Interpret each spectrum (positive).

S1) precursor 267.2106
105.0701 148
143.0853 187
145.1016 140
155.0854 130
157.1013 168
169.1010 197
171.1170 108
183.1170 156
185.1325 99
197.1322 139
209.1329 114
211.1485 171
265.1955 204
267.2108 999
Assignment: Composition C20H27+; not identified further. Eluted at 10.4 min.
Peaks:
- 105.0701 = C8H9+
- 209.1329 = C16H17+
- 267.2108 = C20H27+ (precursor)

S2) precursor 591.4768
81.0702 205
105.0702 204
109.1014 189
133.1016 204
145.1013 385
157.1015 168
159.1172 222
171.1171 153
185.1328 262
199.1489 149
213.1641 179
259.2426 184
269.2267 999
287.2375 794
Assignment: Ion formula probably C40H63O3+. This ion alone may not settle the call. Eluted at 12.6 min.
Peaks:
- 81.0702 = C6H9+
- 105.0702 = C8H9+
- 109.1014 = C8H13+
- 213.1641 = C16H21+
- 259.2426 = C19H31+
- 269.2267 = C20H29+
- 287.2375 = C20H31O+

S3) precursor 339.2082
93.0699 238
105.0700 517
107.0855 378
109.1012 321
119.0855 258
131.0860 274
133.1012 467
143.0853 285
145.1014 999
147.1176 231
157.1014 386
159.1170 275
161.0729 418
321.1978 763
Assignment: Formula candidates: C19H32O3P+, score 0.29; C20H32ClO2+, score 0.15. Mass differences fit H2O to 321.1978. Small ions: 119.0855 C9H11+, 109.1012 C8H13+, 107.0855 C8H11+, 105.0700 C8H9+, 93.0699 C7H9+. Eluted at 10.3 min.

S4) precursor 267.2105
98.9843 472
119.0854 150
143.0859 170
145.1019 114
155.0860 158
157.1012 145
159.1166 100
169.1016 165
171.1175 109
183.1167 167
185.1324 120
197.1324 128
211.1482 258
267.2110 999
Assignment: Composition C20H27+; not identified further. Eluted at 12.3 min.
Peaks:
- 119.0854 = C9H11+
- 267.2110 = C20H27+ (precursor)

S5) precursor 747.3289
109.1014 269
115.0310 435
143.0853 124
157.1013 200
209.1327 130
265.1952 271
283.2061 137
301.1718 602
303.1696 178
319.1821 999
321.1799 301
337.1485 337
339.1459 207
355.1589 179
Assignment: Small ions: 109.1014 C8H13+. Eluted at 12.2 min.

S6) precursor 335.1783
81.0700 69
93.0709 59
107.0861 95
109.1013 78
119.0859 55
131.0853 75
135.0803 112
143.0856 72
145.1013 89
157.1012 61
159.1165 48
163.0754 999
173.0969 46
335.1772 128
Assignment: Formula candidates: C18H27N2O2S+, score 0.33. Small ions: 119.0859 C9H11+, 109.1013 C8H13+, 107.0861 C8H11+, 81.0700 C6H9+. Eluted at 13.2 min.

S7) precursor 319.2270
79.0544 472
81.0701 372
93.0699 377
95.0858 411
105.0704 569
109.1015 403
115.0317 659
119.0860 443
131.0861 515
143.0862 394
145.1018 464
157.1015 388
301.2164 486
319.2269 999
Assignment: Composition C20H31O3+; not identified further. Eluted at 13.3 min.
Peaks:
- 79.0544 = C6H7+
- 81.0701 = C6H9+
- 93.0699 = C7H9+
- 95.0858 = C7H11+
- 105.0704 = C8H9+
- 109.1015 = C8H13+
- 119.0860 = C9H11+
- 301.2164 = C20H29O2+
- 319.2269 = C20H31O3+ (precursor)
Candidates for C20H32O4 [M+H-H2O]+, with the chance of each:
- Prostaglandin F2-alpha 1,15-lactone, CCCCCC1C=CC2C(O)CC(O)C2CC=CCCCC(=O)O1 (0.06)
- PGB1, CCCCCC(O)C=CC1=C(CCCCCCC(=O)O)C(=O)CC1 (0.04)
- none of these (0.90)

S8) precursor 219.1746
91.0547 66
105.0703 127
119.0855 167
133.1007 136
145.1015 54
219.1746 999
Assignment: Ion C15H23O+, likely [M+H]+ of C15H22O; structure open. Eluted at 9.5 min.
Peaks:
- 91.0547 = C7H7+
- 105.0703 = C8H9+
- 119.0855 = C9H11+
- 219.1746 = C15H23O+ (precursor)

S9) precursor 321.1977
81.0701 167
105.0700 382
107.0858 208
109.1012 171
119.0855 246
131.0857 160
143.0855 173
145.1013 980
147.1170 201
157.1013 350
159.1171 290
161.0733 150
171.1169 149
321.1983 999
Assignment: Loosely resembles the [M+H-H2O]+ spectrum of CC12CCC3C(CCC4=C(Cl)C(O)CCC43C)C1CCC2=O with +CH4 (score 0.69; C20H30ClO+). Formula candidates: C20H30ClO+, score 0.16. Small ions: 119.0855 C9H11+, 109.1012 C8H13+, 107.0858 C8H11+, 105.0700 C8H9+, 81.0701 C6H9+. Eluted at 10.3 min.

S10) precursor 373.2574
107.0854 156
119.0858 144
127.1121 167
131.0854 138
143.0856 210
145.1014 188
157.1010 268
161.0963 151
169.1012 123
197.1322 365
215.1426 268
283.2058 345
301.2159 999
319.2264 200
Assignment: Ion C20H37O6+, likely [M+H]+ of C20H36O6; structure open. Eluted at 5.1 min.
Peaks:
- 107.0854 = C8H11+
- 119.0858 = C9H11+
- 127.1121 = C8H15O+
- 161.0963 = C11H13O+
- 283.2058 = C20H27O+
- 301.2159 = C20H29O2+
- 319.2264 = C20H31O3+

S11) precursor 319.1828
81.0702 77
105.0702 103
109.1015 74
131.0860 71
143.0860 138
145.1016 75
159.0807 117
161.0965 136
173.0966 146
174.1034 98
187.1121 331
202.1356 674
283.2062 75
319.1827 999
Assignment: Formula candidates: C20H28ClO+, score 0.19. Mass differences fit HCl to 283.2062. Small ions: 109.1015 C8H13+, 105.0702 C8H9+, 81.0702 C6H9+. Eluted at 14.6 min.

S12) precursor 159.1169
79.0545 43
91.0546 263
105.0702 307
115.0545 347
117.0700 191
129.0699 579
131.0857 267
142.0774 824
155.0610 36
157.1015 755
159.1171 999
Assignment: Ion formula probably C12H15+. Eluted at 12.6 min.
Peaks:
- 79.0545 = C6H7+
- 91.0546 = C7H7+
- 105.0702 = C8H9+
- 115.0545 = C9H7+
- 117.0700 = C9H9+
- 129.0699 = C10H9+

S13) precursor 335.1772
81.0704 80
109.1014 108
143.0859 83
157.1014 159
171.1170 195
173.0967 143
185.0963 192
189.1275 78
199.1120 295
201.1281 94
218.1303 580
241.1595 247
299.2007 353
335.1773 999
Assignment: Formula candidates: C20H28ClO2+, score 0.21. Mass differences fit HCl to 299.2007. Small ions: 109.1014 C8H13+, 81.0704 C6H9+. Eluted at 10.7 min.

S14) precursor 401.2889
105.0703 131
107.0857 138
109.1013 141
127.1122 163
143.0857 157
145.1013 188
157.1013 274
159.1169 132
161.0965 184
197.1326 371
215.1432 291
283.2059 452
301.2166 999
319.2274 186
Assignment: Ion C22H41O6+, likely [M+H]+ of C22H40O6; structure open. Eluted at 6.8 min.
Peaks:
- 105.0703 = C8H9+
- 107.0857 = C8H11+
- 109.1013 = C8H13+
- 127.1122 = C8H15O+
- 161.0965 = C11H13O+
- 215.1432 = C15H19O+
- 283.2059 = C20H27O+
- 301.2166 = C20H29O2+
- 319.2274 = C20H31O3+

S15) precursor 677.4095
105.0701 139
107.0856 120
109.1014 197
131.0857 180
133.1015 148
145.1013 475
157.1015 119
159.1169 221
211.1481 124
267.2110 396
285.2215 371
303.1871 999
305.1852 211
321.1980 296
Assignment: Small ions: 109.1014 C8H13+, 107.0856 C8H11+, 105.0701 C8H9+. Eluted at 12.4 min.

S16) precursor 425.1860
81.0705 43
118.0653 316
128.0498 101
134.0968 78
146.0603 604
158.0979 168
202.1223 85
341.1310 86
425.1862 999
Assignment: Ion formula probably C27H25N2O3+. Eluted at 12.4 min.
Peaks:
- 81.0705 = C6H9+
- 118.0653 = C8H8N+
- 128.0498 = C9H6N+
- 134.0968 = C9H12N+
- 146.0603 = C9H8NO+
- 202.1223 = C13H16NO+
- 425.1862 = C27H25N2O3+ (precursor)

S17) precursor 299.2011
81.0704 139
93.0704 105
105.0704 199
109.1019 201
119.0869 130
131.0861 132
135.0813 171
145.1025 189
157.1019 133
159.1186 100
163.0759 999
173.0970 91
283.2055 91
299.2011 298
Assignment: Formula candidates: C20H27O2+, score 0.46. Small ions: 135.0813 C9H11O+, 109.1019 C8H13+, 105.0704 C8H9+, 93.0704 C7H9+, 81.0704 C6H9+. Eluted at 13.6 min.

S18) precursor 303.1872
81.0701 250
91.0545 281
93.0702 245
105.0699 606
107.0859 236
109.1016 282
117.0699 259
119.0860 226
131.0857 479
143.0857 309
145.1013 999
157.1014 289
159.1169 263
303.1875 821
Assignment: Formula candidates: C20H28Cl+, score 0.32. Small ions: 119.0860 C9H11+, 117.0699 C9H9+, 109.1016 C8H13+, 107.0859 C8H11+, 105.0699 C8H9+, 93.0702 C7H9+, 91.0545 C7H7+, 81.0701 C6H9+. Commonly read as 91.0545 (benzyl or tropylium), though other structures fit. Eluted at 12.3 min.

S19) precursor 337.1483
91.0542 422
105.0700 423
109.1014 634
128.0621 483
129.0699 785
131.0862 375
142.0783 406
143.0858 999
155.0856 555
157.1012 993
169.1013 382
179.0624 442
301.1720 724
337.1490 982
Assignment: Formula candidates: C18H26ClN2S+, score 0.08. Mass differences fit HCl to 301.1720. Small ions: 129.0699 C10H9+, 109.1014 C8H13+, 105.0700 C8H9+, 91.0542 C7H7+. Commonly read as 91.0542 (benzyl or tropylium), though other structures fit. Eluted at 12.2 min.

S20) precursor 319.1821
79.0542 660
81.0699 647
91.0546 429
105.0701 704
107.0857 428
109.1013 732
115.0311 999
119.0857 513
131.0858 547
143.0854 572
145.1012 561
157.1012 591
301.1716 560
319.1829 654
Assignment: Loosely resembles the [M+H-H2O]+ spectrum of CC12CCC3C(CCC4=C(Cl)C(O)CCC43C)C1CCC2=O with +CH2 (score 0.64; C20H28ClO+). Formula candidates: C19H28O2P+, score 0.62; C20H28ClO+, score 0.38. If right, neutral C19H27O2P, [M+H]+. Mass differences fit H2O to 301.1716. Small ions: 119.0857 C9H11+, 109.1013 C8H13+, 107.0857 C8H11+, 105.0701 C8H9+, 91.0546 C7H7+, 81.0699 C6H9+, 79.0542 C6H7+. Commonly read as 91.0546 (benzyl or tropylium), though other structures fit. Eluted at 12.1 min.

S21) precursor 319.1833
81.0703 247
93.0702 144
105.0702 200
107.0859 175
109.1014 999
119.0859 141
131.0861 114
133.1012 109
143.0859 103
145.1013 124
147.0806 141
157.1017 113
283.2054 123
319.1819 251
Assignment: Formula candidates: C19H28O2P+, score 0.41; C18H27N2OS+, score 0.22; C20H28ClO+, score 0.09. Small ions: 119.0859 C9H11+, 109.1014 C8H13+, 107.0859 C8H11+, 105.0702 C8H9+, 93.0702 C7H9+, 81.0703 C6H9+. Eluted at 14.1 min.

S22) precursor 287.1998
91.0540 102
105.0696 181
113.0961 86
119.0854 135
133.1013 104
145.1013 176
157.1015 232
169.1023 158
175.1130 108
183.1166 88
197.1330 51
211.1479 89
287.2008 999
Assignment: Likely 7a hydroxy dhea, CC12CCC3C(C(O)C=C4CC(O)CCC43C)C1CCC2=O (C19H28O3, [M+H-H2O]+). Likely class: Steroids and steroid derivatives. Eluted at 5.8 min.
Peaks:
- 91.0540 = C7H7+
- 105.0696 = C8H9+
- 113.0961 = C7H13O+
- 119.0854 = C9H11+
- 287.2008 = C19H27O2+ (precursor)
Candidates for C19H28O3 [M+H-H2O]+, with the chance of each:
- 7a hydroxy dhea, CC12CCC3C(C(O)C=C4CC(O)CCC43C)C1CCC2=O (0.75)
- none of these (0.25)

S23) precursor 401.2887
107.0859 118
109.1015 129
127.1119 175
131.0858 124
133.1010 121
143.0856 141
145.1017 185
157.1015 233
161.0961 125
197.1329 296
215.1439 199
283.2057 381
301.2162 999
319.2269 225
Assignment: Ion C22H41O6+, likely [M+H]+ of C22H40O6; structure open. Eluted at 5.8 min.
Peaks:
- 107.0859 = C8H11+
- 109.1015 = C8H13+
- 127.1119 = C8H15O+
- 161.0961 = C11H13O+
- 215.1439 = C15H19O+
- 283.2057 = C20H27O+
- 301.2162 = C20H29O2+
- 319.2269 = C20H31O3+

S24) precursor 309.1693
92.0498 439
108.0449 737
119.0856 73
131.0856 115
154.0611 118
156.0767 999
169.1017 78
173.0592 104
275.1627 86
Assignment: Small ions: 119.0856 C9H11+, 108.0449 C6H6NO+, 92.0498 C6H6N+. Eluted at 7.0 min.

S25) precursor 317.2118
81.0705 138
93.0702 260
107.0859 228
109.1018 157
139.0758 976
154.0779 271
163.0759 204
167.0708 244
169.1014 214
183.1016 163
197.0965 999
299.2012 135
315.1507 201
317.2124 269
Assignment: Ion formula probably C20H29O3+. Eluted at 14.3 min.
Peaks:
- 81.0705 = C6H9+
- 93.0702 = C7H9+
- 107.0859 = C8H11+
- 109.1018 = C8H13+
- 139.0758 = C8H11O2+
- 154.0779 = C12H10+•
- 163.0759 = C10H11O2+
- 167.0708 = C9H11O3+
- 183.1016 = C10H15O3+
- 299.2012 = C20H27O2+
- 317.2124 = C20H29O3+ (precursor)
Candidates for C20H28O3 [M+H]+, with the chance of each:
- COC1=C2CCC3C4CCC(=O)C4(C)CCC3C2(C)CCC1=O (0.14)
- hydroxyretinoate, CC(C=CC1=C(C)C(O)CCC1(C)C)=CC=CC(C)=CC(=O)O (0.07)
- COC1=CCC2(C)C(CCC3C4CCC(=O)C4(C)CCC32)C1=O (0.04)
- C=C1CCC2C(C=O)C(C3(C)CCC4CC3C(=O)O4)CCC12C (0.04)
- none of these (0.71)

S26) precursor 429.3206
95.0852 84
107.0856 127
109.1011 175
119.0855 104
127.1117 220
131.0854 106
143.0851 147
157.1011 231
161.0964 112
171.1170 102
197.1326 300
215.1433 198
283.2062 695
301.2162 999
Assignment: Small ions: 119.0855 C9H11+, 109.1011 C8H13+, 107.0856 C8H11+, 95.0852 C7H11+. Eluted at 7.7 min.

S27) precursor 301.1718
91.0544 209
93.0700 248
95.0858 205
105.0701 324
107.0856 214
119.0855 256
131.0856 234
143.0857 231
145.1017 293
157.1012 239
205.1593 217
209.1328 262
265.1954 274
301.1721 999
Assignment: Mass differences fit HCl to 265.1954. Small ions: 119.0855 C9H11+, 107.0856 C8H11+, 105.0701 C8H9+, 95.0858 C7H11+, 93.0700 C7H9+, 91.0544 C7H7+. Commonly read as 91.0544 (benzyl or tropylium), though other structures fit. Eluted at 12.2 min.

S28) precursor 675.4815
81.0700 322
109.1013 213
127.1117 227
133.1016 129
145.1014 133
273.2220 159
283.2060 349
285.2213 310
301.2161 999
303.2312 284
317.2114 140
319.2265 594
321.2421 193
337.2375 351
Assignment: Formula candidates: C40H67O8+, score 0.77. If right, neutral C40H66O8, [M+H]+. Under C40H67O8+: fragment formulas: 337.2375 C20H33O4+, 321.2421 C20H33O3+, 319.2265 C20H31O3+, 317.2114 C20H29O3+, 303.2312 C20H31O2+, 301.2161 C20H29O2+, 285.2213 C20H29O+, 283.2060 C20H27O+, 273.2220 C19H29O+, 127.1117 C8H15O+, 109.1013 C8H13+, 81.0700 C6H9+. Eluted at 8.5 min.

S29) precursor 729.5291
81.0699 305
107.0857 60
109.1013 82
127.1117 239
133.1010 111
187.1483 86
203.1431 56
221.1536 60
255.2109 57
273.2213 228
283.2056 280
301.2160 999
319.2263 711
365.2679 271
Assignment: Ion formula probably C44H73O8+. Eluted at 11.1 min.
Peaks:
- 81.0699 = C6H9+
- 107.0857 = C8H11+
- 109.1013 = C8H13+
- 127.1117 = C8H15O+
- 203.1431 = C14H19O+
- 221.1536 = C14H21O2+
- 255.2109 = C19H27+
- 273.2213 = C19H29O+
- 283.2056 = C20H27O+
- 301.2160 = C20H29O2+
- 319.2263 = C20H31O3+
- 365.2679 = C22H37O4+

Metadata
Instrument: impact II
Preparation in this study: Organic extracts (MeOH; BuOH and EtOAc fractions of Dichothrix) analyzed by LC-MS/MS on a Bruker impact II.
Sample: material: dictyol B; run type: standard
Title: Sea Urchin Feeding studies
